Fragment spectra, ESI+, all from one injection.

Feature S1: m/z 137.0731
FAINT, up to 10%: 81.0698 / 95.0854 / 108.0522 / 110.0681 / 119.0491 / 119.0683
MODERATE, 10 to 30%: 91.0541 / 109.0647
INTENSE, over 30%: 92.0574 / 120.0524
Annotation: No formula scored well. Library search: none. Elutes at 265 s.

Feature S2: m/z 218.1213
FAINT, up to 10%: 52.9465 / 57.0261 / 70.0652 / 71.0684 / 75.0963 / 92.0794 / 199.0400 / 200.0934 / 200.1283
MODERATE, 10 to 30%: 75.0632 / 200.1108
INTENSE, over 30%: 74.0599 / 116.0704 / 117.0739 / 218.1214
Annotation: Losses from the precursor: H2O to 200.1108. Composition C9H17N2O4+; not identified further. The selected precursor is its M+1 isotope peak. (p = 0.98). Elutes at 269 s.

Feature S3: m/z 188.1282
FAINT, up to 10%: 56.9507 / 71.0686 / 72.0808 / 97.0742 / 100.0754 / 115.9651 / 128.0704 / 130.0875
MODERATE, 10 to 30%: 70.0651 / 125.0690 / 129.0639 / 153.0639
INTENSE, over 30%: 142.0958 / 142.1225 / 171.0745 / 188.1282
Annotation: Losses from the precursor: CH2O2 to 142.1225. Best ion formula, uncertain: C9H18NO3+. This scan alone may not settle the call. Much of the strong signal is not assigned to this ion. Elutes at 270 s.

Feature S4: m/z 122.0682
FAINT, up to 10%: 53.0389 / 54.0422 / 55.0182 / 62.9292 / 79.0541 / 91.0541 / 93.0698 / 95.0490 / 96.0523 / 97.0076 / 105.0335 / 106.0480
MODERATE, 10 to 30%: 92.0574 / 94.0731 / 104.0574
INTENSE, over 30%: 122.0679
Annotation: Losses from the precursor: H2O to 104.0574, CO to 94.0731, CH2O to 92.0574. Best ion formula, uncertain: C8H9O+. The selected precursor is its M+1 isotope peak. Elutes at 274 s.

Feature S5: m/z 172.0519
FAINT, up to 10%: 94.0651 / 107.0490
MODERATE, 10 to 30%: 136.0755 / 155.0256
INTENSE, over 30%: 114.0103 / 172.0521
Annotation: Losses from the precursor: NH3 to 155.0256, HCl to 136.0755. C8H11ClNO+; most likely C8H10ClNO as [M+H]+. No structure assigned. (p = 0.75). Elutes at 275 s.

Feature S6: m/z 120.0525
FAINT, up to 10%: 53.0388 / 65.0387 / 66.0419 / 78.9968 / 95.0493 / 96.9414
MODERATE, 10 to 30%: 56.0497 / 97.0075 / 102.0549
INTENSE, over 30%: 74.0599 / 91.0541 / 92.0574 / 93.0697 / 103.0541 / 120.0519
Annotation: Losses from the precursor: CO to 92.0574. Fragments with one fitting formula: 74.0599 C3H8NO+, 56.0497 C3H6N+. No formula scored well. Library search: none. Elutes at 275 s.

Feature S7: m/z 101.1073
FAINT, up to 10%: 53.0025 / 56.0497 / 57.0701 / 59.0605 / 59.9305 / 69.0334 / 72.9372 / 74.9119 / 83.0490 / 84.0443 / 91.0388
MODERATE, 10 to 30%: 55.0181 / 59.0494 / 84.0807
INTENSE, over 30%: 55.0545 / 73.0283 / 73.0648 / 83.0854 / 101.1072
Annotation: Losses from the precursor: NH3 to 84.0807. C5H13N2+; most likely C5H12N2 as [M+H]+. No structure assigned. Elutes at 277 s.

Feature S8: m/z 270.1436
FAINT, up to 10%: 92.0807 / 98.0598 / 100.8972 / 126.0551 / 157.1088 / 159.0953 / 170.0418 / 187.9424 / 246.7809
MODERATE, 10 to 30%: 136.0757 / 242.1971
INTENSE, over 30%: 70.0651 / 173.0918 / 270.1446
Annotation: [M+H]+ of C12H19N3O4; a weak lead is Pro-Pro-Gly, O=C(O)CNC(=O)C1CCCN1C(=O)C1CCCN1 or something close to it. (p = 0.51). Elutes at 280 s.
Structure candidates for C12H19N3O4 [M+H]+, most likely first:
  0.35 Pro-Pro-Gly, O=C(O)CNC(=O)C1CCCN1C(=O)C1CCCN1
  0.65 not listed

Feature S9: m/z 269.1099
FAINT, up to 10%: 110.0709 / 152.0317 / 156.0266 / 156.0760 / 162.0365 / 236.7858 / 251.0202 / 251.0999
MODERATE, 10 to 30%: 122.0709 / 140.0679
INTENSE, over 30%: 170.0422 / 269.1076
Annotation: Losses from the precursor: H2O to 251.0999, C5H7NO3 to 140.0679. Fragments with one fitting formula: 122.0709 C6H8N3+, 110.0709 C5H8N3+. Commonly read as 110.0709 (histidine immonium), though other structures fit. No formula scored well. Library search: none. Elutes at 281 s.

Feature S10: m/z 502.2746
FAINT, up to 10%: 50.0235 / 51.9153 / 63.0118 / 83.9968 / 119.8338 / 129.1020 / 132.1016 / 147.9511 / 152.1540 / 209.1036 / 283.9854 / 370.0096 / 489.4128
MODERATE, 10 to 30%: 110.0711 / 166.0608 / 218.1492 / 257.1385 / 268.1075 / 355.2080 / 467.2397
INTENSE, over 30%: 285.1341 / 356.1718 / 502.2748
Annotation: Fragments with one fitting formula: 132.1016 C6H14NO2+, 129.1020 C6H13N2O+, 110.0711 C5H8N3+. No formula scored well. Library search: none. Elutes at 282 s.

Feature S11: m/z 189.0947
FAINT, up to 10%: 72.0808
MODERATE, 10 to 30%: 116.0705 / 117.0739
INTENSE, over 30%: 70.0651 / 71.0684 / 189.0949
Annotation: Composition C8H14NO4+; not identified further. The selected precursor is its M+1 isotope peak. Elutes at 283 s.

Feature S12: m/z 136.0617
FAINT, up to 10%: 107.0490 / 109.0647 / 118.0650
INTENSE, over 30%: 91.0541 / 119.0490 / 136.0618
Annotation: Composition C5H6N5+; not identified further. Much of the strong signal is not assigned to this ion. Elutes at 284 s.

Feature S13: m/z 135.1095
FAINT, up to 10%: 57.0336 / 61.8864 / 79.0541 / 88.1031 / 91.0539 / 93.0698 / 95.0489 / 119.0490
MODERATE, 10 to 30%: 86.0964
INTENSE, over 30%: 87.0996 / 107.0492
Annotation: No formula scored well. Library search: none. Elutes at 285 s.

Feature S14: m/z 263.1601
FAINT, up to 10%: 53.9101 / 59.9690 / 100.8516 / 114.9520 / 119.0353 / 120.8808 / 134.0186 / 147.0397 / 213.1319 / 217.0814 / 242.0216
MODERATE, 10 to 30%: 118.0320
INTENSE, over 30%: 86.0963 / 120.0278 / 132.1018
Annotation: Fragments with one fitting formula: 132.1018 C6H14NO2+, 86.0963 C5H12N+. Commonly read as 86.0963 (leucine or isoleucine immonium), though other structures fit. No formula scored well. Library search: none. Elutes at 286 s.

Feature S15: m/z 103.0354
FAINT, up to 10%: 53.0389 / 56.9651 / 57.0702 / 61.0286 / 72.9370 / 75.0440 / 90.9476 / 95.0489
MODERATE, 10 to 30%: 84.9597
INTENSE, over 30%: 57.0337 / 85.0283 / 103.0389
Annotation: No formula scored well. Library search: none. Elutes at 286 s.

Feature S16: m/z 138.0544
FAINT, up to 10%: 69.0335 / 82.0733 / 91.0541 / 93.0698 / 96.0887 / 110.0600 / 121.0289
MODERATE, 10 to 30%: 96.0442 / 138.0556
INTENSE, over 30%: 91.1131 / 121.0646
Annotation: Losses from the precursor: C2H2O to 96.0442. Composition C7H8NO2+; not identified further. This scan alone may not settle the call. Much of the strong signal is not assigned to this ion. Elutes at 293 s.

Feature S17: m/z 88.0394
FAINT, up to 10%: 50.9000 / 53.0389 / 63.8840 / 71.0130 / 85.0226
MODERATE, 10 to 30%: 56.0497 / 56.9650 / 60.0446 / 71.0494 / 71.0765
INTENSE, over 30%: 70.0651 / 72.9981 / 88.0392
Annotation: Losses from the precursor: CO to 60.0446. C3H6NO2+; most likely C3H5NO2 as [M+H]+. No structure assigned. Elutes at 294 s.

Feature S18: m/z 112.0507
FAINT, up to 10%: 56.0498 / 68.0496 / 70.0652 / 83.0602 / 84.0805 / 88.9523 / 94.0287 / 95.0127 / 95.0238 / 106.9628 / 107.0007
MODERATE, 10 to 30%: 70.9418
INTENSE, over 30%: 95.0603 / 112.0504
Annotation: C4H6N3O+; most likely C4H5N3O as [M+H]+. No structure assigned. Much of the strong signal is not assigned to this ion. Elutes at 294 s.

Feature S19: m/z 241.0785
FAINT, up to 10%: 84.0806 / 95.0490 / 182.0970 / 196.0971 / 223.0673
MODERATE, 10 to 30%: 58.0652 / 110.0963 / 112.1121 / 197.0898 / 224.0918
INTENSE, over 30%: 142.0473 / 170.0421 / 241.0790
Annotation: Losses from the precursor: H2O to 223.0673, CO2 to 197.0898. Fragments with one fitting formula: 84.0806 C5H10N+, 58.0652 C3H8N+. Candidate ion formulas, none certain: C8H14N2NaO5+ 0.22. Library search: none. Elutes at 294 s.

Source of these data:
Species: Homo sapiens
Material: vaginal fluid
Method: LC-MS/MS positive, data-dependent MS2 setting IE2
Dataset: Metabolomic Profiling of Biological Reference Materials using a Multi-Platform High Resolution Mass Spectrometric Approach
